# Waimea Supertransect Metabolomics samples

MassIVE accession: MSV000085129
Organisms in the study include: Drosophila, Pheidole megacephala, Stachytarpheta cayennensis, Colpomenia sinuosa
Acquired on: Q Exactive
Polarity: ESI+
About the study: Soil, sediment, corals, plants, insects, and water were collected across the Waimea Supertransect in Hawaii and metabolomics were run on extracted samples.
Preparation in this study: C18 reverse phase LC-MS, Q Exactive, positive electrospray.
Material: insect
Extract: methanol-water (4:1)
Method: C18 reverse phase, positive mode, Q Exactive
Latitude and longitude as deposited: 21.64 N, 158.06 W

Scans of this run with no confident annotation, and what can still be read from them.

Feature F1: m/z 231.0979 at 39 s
84.0453=5% C4H6NO+,84.0816=14% C5H10N+,86.0973=12% C5H12N+,88.0400=29% C3H6NO2+,102.0556=5% C4H8NO2+,106.0506=25% C3H8NO3+,114.0555=6% C5H8NO2+,115.0876=3%,116.0712=100% C5H10NO2+,125.0715=6% C6H9N2O+,129.1028=7% C6H13N2O+,168.0657=4%,171.0768=19% C7H11N2O3+ (loss of C2H4O2),175.1201=4%,190.0035=3%,195.0765=4% C9H11N2O3+ (loss of 2 H2O),196.0610=50% C9H10NO4+ (loss of H2O + NH3),203.0350=5%,208.0137=3%,213.0882=8% C9H13N2O4+ (loss of H2O),214.0711=4%,231.0963=21% precursor
Interpretation: [M+H]+ of C9H14N2O5; a weak lead is Aspartyl-proline, NC(CC(=O)O)C(=O)N1CCCC1C(=O)O or something close to it. Class: Carboxylic acids and derivatives. (p = 0.63).
Ranked candidates for C9H14N2O5 [M+H]+: Aspartyl-proline, NC(CC(=O)O)C(=O)N1CCCC1C(=O)O, p=0.63 | other, p=0.37

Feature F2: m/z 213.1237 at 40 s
88.0762=2%,100.0764=14% C5H10NO+,110.0721=5%,114.0555=41% C5H8NO2+ (loss of C5H9NO),116.0711=59% C5H10NO2+ (loss of C5H7NO),156.0770=2%,190.0029=2%,208.0132=2%,213.1241=100% precursor
Interpretation: Ion C10H17N2O3+, likely [M+H]+ of C10H16N2O3; structure open. Class: Carboxylic acids and derivatives. (p = 0.79).
Ranked candidates for C10H16N2O3 [M+H]+: Pro-Pro, O=C(O)C1CCCN1C(=O)C1CCCN1, p=0.11 | other, p=0.89

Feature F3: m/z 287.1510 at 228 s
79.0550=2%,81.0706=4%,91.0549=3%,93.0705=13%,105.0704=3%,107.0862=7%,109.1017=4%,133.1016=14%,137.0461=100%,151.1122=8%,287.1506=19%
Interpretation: Tentative formulas, best first: C15H19N4O2+ (100% of fragment height). The first would be C15H18N4O2 as [M+H]+. Assuming C15H19N4O2+: peaks explained: 151.1122 C10H15O+, 137.0461 C5H5N4O+, 133.1016 C10H13+, 107.0862 C8H11+, 93.0705 C7H9+.

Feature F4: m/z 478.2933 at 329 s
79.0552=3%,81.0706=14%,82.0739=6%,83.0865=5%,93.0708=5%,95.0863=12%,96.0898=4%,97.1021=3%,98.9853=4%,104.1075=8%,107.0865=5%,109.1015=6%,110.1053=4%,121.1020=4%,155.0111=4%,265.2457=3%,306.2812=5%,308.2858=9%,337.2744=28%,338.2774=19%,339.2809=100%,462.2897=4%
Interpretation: Ion formula probably C23H45NO7P+.

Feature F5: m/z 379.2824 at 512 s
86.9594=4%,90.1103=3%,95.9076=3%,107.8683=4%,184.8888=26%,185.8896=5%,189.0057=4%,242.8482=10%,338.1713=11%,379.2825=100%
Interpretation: Composition C21H40NaO4+; not identified further. This ion alone may not settle the call.
